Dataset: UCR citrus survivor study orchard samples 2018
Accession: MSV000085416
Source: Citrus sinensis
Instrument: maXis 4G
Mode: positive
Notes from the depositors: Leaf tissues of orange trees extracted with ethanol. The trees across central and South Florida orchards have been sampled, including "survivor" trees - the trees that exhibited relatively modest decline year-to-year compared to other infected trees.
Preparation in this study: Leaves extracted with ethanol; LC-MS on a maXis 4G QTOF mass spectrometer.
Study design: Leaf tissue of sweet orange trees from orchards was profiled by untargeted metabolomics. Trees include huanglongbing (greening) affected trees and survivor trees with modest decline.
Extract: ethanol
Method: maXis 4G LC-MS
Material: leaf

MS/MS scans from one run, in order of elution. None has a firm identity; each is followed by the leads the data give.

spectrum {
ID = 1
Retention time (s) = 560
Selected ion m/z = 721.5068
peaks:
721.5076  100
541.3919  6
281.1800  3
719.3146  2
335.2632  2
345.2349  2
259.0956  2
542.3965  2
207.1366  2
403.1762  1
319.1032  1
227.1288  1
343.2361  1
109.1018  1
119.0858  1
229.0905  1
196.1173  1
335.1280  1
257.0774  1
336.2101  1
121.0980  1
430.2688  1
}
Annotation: By mass alone: 119.0858 C9H11+, 109.1018 C8H13+.

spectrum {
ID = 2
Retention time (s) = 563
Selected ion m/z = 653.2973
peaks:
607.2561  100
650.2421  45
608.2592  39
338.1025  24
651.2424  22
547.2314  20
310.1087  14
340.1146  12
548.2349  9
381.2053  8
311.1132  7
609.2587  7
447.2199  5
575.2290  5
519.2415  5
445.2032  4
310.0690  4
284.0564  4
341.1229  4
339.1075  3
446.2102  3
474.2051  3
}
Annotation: Ion formula probably C37H41N4O7+. Class: Tetrapyrroles and derivatives. Confidence 0.86.
Peak formulas, by exact mass: m/z 310.1087 C18H16NO4+ | m/z 338.1025 C19H16NO5+ | m/z 340.1146 C14H18N3O7+ | m/z 445.2032 C29H25N4O+ | m/z 547.2314 C30H33N3O7+• | m/z 575.2290 C34H31N4O5+ loss of C3H10O2 | m/z 607.2561 C35H35N4O6+ loss of C2H6O

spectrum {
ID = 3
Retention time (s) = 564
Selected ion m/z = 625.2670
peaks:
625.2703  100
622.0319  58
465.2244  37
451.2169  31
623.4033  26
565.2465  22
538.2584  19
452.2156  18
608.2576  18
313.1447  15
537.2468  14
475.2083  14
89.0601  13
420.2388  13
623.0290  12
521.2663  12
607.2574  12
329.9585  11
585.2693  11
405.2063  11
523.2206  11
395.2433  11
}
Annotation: Losses from the precursor: H2O to 607.2574, C2H4O2 to 565.2465. By mass alone: 89.0601 C4H9O2+. Often a marker: 89.0601 (polyethylene glycol unit); isomers are possible.
